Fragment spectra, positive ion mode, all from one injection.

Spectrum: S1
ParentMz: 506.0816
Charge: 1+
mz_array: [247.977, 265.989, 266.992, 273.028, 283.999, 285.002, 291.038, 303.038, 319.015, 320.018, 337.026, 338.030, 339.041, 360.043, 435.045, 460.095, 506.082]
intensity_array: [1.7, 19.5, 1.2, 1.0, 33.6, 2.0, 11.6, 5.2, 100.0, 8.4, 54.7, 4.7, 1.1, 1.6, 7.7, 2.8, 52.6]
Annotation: Formula candidates: C23H21N3NaO5S2+ (100% of fragment height). It comes off at 217 s.

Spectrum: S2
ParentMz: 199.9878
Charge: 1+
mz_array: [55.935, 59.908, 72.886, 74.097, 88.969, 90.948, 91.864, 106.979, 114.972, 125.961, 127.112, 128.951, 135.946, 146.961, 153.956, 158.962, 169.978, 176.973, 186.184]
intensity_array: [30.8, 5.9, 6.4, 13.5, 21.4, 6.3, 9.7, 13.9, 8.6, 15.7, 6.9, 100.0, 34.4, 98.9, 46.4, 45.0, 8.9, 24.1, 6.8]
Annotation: Likely inorganic or metal-containing ion. It comes off at 219 s.

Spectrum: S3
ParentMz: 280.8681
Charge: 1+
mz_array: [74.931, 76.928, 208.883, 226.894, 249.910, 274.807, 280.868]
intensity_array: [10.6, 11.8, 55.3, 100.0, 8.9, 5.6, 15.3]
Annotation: Likely inorganic or metal-containing ion. It comes off at 220 s.

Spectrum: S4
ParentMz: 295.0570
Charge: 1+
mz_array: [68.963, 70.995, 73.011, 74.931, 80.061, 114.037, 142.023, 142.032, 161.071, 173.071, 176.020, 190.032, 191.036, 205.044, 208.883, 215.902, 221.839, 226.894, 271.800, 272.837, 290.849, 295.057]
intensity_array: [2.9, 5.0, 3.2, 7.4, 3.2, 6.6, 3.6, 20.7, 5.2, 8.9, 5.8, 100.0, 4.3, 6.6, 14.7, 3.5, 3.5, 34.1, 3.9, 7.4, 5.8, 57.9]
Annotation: Best ion formula, uncertain: C13H15N2O2S2+. This ion alone may not settle the call. It comes off at 222 s.
Peak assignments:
- m/z 70.995 C3H3S+
- m/z 114.037 C5H8NS+
- m/z 142.032 C6H8NOS+
- m/z 161.071 C9H9N2O+
- m/z 173.071 C10H9N2O+
- m/z 176.020 C6H10NOS2+
- m/z 190.032 C10H8NOS+
- m/z 205.044 C10H9N2OS+ loss of C3H6OS
- m/z 295.057 C13H15N2O2S2+ precursor

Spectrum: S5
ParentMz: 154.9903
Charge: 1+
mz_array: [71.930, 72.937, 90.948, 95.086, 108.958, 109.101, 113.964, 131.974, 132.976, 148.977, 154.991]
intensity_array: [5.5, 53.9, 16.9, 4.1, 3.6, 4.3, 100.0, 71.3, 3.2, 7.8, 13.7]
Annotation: Likely inorganic or metal-containing ion. It comes off at 224 s.

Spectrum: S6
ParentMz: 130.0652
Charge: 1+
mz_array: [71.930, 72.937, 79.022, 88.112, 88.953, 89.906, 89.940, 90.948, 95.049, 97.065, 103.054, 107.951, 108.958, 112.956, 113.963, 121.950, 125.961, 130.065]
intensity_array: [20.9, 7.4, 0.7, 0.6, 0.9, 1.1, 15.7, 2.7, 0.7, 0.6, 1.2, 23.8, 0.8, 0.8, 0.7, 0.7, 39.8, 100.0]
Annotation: Best ion formula, uncertain: C9H8N+. Much of the strong signal is not assigned to this ion. It comes off at 224 s.

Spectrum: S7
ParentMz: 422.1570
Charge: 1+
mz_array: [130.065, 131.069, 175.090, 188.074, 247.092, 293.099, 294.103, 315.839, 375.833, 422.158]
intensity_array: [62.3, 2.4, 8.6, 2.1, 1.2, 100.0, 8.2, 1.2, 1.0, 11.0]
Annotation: Formula candidates: C20H28N3O3S2+ (89% of fragment height). Top candidate: [M+H]+ of C20H27N3O3S2. Assuming C20H28N3O3S2+: assigned ions: 175.090 C7H15N2OS+, 130.065 C9H8N+. It comes off at 224 s.

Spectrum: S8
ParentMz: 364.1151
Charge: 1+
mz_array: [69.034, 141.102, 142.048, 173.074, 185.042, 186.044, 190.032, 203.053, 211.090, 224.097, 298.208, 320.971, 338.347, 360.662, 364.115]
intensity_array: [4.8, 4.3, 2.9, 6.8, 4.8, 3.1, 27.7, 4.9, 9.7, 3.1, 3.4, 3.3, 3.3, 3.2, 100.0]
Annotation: Likely formula C17H21N3O2S2 ([M+H]+, ion C17H22N3O2S2+). This scan alone may not settle the call. It comes off at 228 s.
Peak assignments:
- m/z 69.034 C4H5O+
- m/z 141.102 C7H13N2O+
- m/z 173.074 C7H13N2OS+
- m/z 190.032 C10H8NOS+
- m/z 203.053 C12H11OS+
- m/z 211.090 C10H15N2OS+
- m/z 224.097 C11H16N2OS+•
- m/z 364.115 C17H22N3O2S2+ precursor

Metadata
Acquired on: Q Exactive
Study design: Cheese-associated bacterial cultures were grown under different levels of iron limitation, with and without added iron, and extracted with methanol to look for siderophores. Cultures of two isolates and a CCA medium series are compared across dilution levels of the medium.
Preparation in this study: Methanol extraction of cultures; C18 reversed-phase UHPLC, Thermo Q Exactive, positive polarity data-dependent LC-MS/MS.
Run type: standard
Treatment: iron added
Dataset: Cheese culture extracts 20190516
